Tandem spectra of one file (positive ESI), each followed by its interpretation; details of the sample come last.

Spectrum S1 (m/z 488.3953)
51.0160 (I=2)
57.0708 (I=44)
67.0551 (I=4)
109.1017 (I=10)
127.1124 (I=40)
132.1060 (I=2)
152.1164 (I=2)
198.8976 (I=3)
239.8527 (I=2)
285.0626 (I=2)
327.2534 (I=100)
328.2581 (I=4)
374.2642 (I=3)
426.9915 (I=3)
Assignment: Tentative composition C27H54NO6+. Observed at 579 s.
Peak formulas, by exact mass: 57.0708 = C4H9+; 67.0551 = C5H7+; 109.1017 = C8H13+; 127.1124 = C8H15O+; 327.2534 = C19H35O4+ (C8H19NO2 lost)

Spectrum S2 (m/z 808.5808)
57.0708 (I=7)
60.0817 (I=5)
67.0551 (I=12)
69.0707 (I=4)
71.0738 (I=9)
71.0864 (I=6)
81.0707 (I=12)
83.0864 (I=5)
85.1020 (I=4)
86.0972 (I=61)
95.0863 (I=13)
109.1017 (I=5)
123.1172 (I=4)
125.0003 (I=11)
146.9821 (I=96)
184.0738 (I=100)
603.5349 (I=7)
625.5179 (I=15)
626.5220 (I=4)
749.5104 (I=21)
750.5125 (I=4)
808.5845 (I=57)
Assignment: Tentative composition C44H84NNaO8P+. Likely class: Glycerophospholipids. Observed at 581 s.
Peak formulas, by exact mass: 57.0708 = C4H9+; 60.0817 = C3H10N+; 67.0551 = C5H7+; 71.0864 = C5H11+; 81.0707 = C6H9+; 83.0864 = C6H11+; 86.0972 = C5H12N+; 95.0863 = C7H11+; 109.1017 = C8H13+; 123.1172 = C9H15+; 146.9821 = C2H5NaO4P+; 603.5349 = C37H72NaO4+; 749.5104 = C41H75NaO8P+ (C3H9N lost); 808.5845 = precursor

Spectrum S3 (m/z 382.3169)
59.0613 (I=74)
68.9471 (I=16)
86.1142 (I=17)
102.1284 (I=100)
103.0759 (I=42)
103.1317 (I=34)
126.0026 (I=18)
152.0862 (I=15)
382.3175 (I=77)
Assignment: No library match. No formula scored well. By mass alone: 103.0759 C5H11O2+, 102.1284 C6H16N+. Observed at 591 s.

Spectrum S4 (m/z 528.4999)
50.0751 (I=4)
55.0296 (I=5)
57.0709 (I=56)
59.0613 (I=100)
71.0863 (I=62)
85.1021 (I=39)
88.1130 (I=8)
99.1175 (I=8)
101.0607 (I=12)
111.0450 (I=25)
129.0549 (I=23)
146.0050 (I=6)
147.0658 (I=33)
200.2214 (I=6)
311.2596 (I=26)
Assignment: C32H66NO4+; most likely C32H62O4 as [M+NH4]+. No structure assigned. Likely class: Fatty Acyls. Observed at 594 s.
Peak formulas, by exact mass: 57.0709 = C4H9+; 71.0863 = C5H11+; 85.1021 = C6H13+; 99.1175 = C7H15+; 101.0607 = C5H9O2+; 111.0450 = C6H7O2+; 129.0549 = C6H9O3+; 147.0658 = C6H11O4+
Candidates for C32H62O4 [M+NH4]+, with the chance of each: bis(11-methyldodecyl) hexanedioate, CC(C)CCCCCCCCCCOC(=O)CCCCC(=O)OCCCCCCCCCCC(C)C, p=0.16; ditridecyl hexanedioate, CCCCCCCCCCCCCOC(=O)CCCCC(=O)OCCCCCCCCCCCCC, p=0.12; other, p=0.72

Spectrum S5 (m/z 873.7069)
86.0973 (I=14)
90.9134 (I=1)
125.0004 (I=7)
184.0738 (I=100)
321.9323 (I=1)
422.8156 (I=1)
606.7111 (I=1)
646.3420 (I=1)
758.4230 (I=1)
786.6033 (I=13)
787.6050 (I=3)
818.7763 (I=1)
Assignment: C49H98N2O8P+; most likely C49H94NO8P as [M+NH4]+. No structure assigned. Observed at 586 s.
Peak formulas, by exact mass: 86.0973 = C5H12N+; 125.0004 = C2H6O4P+; 184.0738 = C5H15NO4P+; 786.6033 = C44H85NO8P+ (C5H13N lost)

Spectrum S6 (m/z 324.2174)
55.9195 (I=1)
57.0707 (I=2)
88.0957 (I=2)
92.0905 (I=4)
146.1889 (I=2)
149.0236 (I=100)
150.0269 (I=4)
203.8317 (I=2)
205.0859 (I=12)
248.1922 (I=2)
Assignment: Tentatively 2-O-(3-methylbutyl) 1-O-pentyl benzene-1,2-dicarboxylate, CCCCCOC(=O)c1ccccc1C(=O)OCCC(C)C or a related isomer (C18H26O4, [M+NH4]+). Likely class: Benzene and substituted derivatives. Observed at 593 s.
Peak formulas, by exact mass: 149.0236 = C8H5O3+ (C10H25NO lost)

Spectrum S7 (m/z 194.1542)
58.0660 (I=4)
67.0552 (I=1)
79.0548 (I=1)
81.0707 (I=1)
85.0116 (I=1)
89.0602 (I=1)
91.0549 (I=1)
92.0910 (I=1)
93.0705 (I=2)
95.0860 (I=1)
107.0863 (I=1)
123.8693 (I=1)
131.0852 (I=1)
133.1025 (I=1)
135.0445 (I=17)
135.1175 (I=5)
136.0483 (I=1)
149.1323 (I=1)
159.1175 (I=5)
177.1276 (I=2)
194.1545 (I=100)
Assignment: C12H20NO+; most likely C12H19NO as [M+H]+. No structure assigned. Observed at 585 s.

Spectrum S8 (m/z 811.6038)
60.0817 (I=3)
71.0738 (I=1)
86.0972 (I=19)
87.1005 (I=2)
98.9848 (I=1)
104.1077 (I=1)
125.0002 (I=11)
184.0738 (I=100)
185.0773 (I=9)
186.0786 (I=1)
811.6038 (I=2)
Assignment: Likely the lipid PC 38:4 (C46H84NO8P, [M+H]+). What was isolated is the M+1 isotope of that ion. Observed at 576 s.

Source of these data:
Organism or sample type: Homo sapiens
This injection: method: positive mode (ESI+); material: plasma; extract: chloroform/methanol (2:1)
Study: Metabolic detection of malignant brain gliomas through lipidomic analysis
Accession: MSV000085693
